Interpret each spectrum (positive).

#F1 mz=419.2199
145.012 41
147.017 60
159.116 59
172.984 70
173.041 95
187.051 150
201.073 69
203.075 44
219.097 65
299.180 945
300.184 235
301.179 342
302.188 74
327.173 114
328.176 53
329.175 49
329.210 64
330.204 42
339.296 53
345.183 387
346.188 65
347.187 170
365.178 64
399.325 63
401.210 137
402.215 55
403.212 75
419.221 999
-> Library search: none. No formula scored well. Precursor loses H2O to 401.210. Small ions: 159.116 C12H15+. Retention 559 s.

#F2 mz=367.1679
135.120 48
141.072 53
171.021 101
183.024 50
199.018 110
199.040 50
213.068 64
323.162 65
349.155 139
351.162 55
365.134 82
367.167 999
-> Tentative composition C18H27N2O4S+. Retention 562 s.

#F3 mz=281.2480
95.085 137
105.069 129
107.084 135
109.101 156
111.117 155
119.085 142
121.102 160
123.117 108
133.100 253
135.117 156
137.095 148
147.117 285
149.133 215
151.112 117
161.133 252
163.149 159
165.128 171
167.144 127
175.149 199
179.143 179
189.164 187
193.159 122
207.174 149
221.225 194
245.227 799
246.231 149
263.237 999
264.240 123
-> Likely formula C18H32O2 ([M+H]+, ion C18H33O2+). Retention 568 s.
Assigned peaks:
- 263.237 = C18H31O+ loss of H2O
- 245.227 = C18H29+ loss of 2 H2O
- 221.225 = C16H29+ loss of C2H4O2
- 207.174 = C14H23O+ loss of C4H10O
- 193.159 = C13H21O+ loss of C5H12O
- 179.143 = C12H19O+ loss of C6H14O
- 167.144 = C11H19O+ loss of C7H14O
- 163.149 = C12H19+ loss of C6H14O2
- 151.112 = C10H15O+ loss of C8H18O
- 149.133 = C11H17+ loss of C7H16O2
- 147.117 = C11H15+ loss of C7H18O2
- 137.095 = C9H13O+ loss of C9H20O
- 135.117 = C10H15+ loss of C8H18O2
- 123.117 = C9H15+ loss of C9H18O2
- 121.102 = C9H13+ loss of C9H20O2
- 119.085 = C9H11+ loss of C9H22O2
- 111.117 = C8H15+ loss of C10H18O2
- 109.101 = C8H13+ loss of C10H20O2
- 105.069 = C8H9+ loss of C10H24O2
- 95.085 = C7H11+ loss of C11H22O2

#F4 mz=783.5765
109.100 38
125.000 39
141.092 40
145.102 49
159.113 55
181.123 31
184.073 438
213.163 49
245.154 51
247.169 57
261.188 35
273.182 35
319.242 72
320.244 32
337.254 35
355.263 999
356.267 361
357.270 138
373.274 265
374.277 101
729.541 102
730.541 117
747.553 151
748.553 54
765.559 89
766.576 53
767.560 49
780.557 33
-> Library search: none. No formula scored well. Precursor loses 2 H2O to 747.553. Small ions: 159.113 C7H15N2O2+. Retention 570 s.

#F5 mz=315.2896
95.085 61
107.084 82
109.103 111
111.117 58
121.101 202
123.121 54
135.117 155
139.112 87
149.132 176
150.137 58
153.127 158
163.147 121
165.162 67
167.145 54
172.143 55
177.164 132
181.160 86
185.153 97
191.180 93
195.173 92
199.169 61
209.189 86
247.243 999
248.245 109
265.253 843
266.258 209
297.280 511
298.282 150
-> [M+H]+ of C19H38O3; a weak lead is methyl 11-hydroxyoctadecanoate, CCCCCCCC(O)CCCCCCCCCC(=O)OC or something close to it. Class: Fatty Acyls. Retention 573 s.
Structure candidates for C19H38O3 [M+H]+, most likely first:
- methyl 10-hydroxyoctadecanoate, CCCCCCCCC(O)CCCCCCCCC(=O)OC: 0.15
- methyl 11-hydroxyoctadecanoate, CCCCCCCC(O)CCCCCCCCCC(=O)OC: 0.11
- Methyl 12-hydroxyoctadecanoate, CCCCCCC(O)CCCCCCCCCCC(=O)OC: 0.09
- methyl 13-hydroxyoctadecanoate, CCCCCC(O)CCCCCCCCCCCC(=O)OC: 0.09
- methyl (9R)-9-hydroxyoctadecanoate, CCCCCCCCCC(O)CCCCCCCC(=O)OC: 0.09
- other: 0.47
Assigned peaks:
- 297.280 = C19H37O2+ loss of H2O
- 265.253 = C18H33O+ loss of CH6O2
- 247.243 = C18H31+ loss of CH8O3
- 199.169 = C12H23O2+ loss of C7H16O
- 185.153 = C11H21O2+ loss of C8H18O
- 153.127 = C10H17O+ loss of C9H22O2
- 149.132 = C11H17+ loss of C8H22O3
- 139.112 = C9H15O+ loss of C10H24O2
- 135.117 = C10H15+ loss of C9H24O3
- 121.101 = C9H13+ loss of C10H26O3
- 111.117 = C8H15+
- 95.085 = C7H11+

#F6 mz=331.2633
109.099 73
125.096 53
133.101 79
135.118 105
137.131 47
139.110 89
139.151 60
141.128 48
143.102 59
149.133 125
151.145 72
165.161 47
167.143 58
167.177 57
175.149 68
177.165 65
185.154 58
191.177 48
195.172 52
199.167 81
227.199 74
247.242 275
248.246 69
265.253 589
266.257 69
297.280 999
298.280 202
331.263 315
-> Composition C22H35O2+; not identified further. This scan alone may not settle the call. Retention 574 s.

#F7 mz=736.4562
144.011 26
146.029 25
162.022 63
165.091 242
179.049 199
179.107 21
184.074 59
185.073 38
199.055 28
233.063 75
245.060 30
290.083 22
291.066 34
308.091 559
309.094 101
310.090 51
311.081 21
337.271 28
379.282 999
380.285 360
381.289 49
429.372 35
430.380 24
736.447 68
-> Likely formula C39H65N3O8S ([M+H]+, ion C39H66N3O8S+). This scan alone may not settle the call. Retention 575 s.
Structure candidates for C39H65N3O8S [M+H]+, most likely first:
- Cc1c(C)c2c(c(C)c1O)CCC(C)(CCCC(C)CCCC(C)CCCC(C)(C)NC(CCC(=O)NC(CS)C(=O)NCC(=O)O)C(=O)O)O2 (in silico): 0.09
- Cc1c(C)c2c(c(CSCC(NC(=O)CCC(N)C(=O)O)C(=O)N(C)C(=O)O)c1O)CCC(C)(CCCC(C)CCCC(C)CCCC(C)C)O2: 0.03
- other: 0.88
Assigned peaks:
- 310.090 = C18H16NO2S+
- 233.063 = C13H13O2S+
- 165.091 = C10H13O2+
- 162.022 = C5H8NO3S+

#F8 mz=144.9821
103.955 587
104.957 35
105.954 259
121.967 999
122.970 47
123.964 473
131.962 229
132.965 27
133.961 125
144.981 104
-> Likely inorganic or metal-containing ion. Retention 582 s.

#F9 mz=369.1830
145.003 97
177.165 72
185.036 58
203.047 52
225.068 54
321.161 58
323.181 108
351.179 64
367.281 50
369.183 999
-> Tentative composition C21H25N2O4+. This scan alone may not settle the call. Retention 586 s.

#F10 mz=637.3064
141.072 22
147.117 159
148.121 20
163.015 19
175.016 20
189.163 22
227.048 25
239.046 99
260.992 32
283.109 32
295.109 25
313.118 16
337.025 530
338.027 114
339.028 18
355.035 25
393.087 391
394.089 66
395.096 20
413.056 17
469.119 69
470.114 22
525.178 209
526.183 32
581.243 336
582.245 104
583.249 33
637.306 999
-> Tentative composition C33H51O8P2+. Retention 587 s.
Structure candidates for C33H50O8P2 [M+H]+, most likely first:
- CC(C)(C)c1ccc(OP2(=O)OCC3(CO2)COP(=O)(Oc2ccc(C(C)(C)C)cc2C(C)(C)C)OC3)c(C(C)(C)C)c1: 0.47
- other: 0.53
Assigned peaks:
- 637.306 = precursor
- 581.243 = C29H43O8P2+ loss of C4H8
- 525.178 = C25H35O8P2+ loss of C8H16
- 469.119 = C21H27O8P2+ loss of C12H24
- 393.087 = C15H23O8P2+
- 295.109 = C15H20O4P+
- 283.109 = C14H20O4P+
- 260.992 = C5H11O8P2+
- 239.046 = C11H12O4P+
- 189.163 = C14H21+
- 147.117 = C11H15+

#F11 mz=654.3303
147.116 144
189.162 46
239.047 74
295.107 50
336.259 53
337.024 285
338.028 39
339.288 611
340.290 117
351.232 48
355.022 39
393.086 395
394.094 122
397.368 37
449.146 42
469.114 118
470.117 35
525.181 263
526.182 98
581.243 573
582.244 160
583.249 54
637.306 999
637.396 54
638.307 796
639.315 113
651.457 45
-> Tentative composition C33H54NO8P2+. Retention 587 s.
Structure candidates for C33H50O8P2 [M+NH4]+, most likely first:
- CC(C)(C)c1ccc(OP2(=O)OCC3(CO2)COP(=O)(Oc2ccc(C(C)(C)C)cc2C(C)(C)C)OC3)c(C(C)(C)C)c1: 0.27
- CC(C)(C)c1cccc(C(C)(C)C)c1OP1(=O)OCC2(CO1)COP(=O)(Oc1c(C(C)(C)C)cccc1C(C)(C)C)OC2 (in silico): 0.03
- other: 0.70
Assigned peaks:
- 637.306 = C33H51O8P2+ loss of NH3
- 581.243 = C29H43O8P2+ loss of C4H11N
- 525.181 = C25H35O8P2+ loss of C8H19N
- 394.094 = C15H24O8P2+•
- 393.086 = C15H23O8P2+
- 351.232 = C24H31O2+
- 339.288 = C21H39O3+
- 295.107 = C8H25O7P2+
- 239.047 = C11H12O4P+
- 147.116 = C11H15+

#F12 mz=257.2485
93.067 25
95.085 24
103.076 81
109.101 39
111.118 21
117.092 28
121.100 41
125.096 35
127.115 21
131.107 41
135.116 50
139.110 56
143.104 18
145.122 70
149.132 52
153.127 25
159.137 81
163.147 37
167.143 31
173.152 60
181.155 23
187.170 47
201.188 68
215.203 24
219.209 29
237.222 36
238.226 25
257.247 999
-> Tentative composition C16H33O2+. Retention 597 s.

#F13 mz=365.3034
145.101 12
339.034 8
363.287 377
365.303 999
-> Tentative composition C23H41O3+. This scan alone may not settle the call. Retention 598 s.

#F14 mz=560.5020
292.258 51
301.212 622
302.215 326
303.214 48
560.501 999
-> Composition C34H67NNaO3+; not identified further. This ion alone may not settle the call. Retention 599 s.

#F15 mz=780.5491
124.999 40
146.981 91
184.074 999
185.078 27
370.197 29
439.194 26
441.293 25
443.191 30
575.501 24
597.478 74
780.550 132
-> Tentative composition C42H80NNaO8P+. Class: Glycerophospholipids. Retention 599 s.
Assigned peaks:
- 780.550 = precursor
- 146.981 = C2H5NaO4P+

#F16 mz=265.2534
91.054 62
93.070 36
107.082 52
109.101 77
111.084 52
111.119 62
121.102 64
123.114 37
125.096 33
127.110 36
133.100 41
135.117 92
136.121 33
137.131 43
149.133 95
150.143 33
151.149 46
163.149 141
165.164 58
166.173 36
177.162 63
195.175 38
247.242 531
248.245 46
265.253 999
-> Composition C18H33O+; not identified further. Class: Fatty Acyls. Retention 608 s.
Assigned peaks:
- 265.253 = precursor
- 247.242 = C18H31+ loss of H2O
- 165.164 = C12H21+ loss of C6H12O
- 151.149 = C11H19+ loss of C7H14O
- 149.133 = C11H17+ loss of C7H16O
- 135.117 = C10H15+ loss of C8H18O
- 125.096 = C8H13O+ loss of C10H20
- 121.102 = C9H13+ loss of C9H20O
- 109.101 = C8H13+ loss of C10H20O
- 93.070 = C7H9+ loss of C11H24O
- 91.054 = C7H7+ loss of C11H26O

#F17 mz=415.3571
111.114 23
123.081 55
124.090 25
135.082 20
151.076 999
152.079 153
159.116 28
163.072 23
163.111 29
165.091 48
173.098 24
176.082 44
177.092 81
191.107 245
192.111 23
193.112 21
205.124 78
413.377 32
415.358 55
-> Tentative composition C28H47O2+. This scan alone may not settle the call. Retention 618 s.
Structure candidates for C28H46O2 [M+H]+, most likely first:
- CC(C)=CCCC(C)CCCC(C)CCCC1(C)CCc2cc(O)c(C)c(C)c2O1: 0.08
- CC(=CCCC(C)CCCC1(C)CCc2cc(O)c(C)c(C)c2O1)CCCC(C)C: 0.07
- CC(=CCCC1(C)CCc2cc(O)c(C)c(C)c2O1)CCCC(C)CCCC(C)C: 0.07
- CC(=CCCC(C)CCCC1(C)CCc2c(C)c(O)cc(C)c2O1)CCCC(C)C: 0.04
- CC(=CCC1=C(C)C(=O)C(C)=CC1=O)CCCC(C)CCCC(C)CCCC(C)C: 0.03
- other: 0.71
Assigned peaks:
- 415.358 = precursor
- 191.107 = C12H15O2+
- 165.091 = C10H13O2+
- 151.076 = C9H11O2+
- 123.081 = C8H11O+

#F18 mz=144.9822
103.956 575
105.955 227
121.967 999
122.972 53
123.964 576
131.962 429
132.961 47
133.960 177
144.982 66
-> Likely inorganic or metal-containing ion. Retention 618 s.

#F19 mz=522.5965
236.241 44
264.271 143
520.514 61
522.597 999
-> Tentative composition C36H76N+. Retention 620 s.

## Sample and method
Sample origin: Homo sapiens
Instrument: maXis
Study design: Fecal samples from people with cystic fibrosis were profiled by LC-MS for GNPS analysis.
Material: feces
Clinical group: cystic fibrosis
Data set: CF Fecal study
Accession: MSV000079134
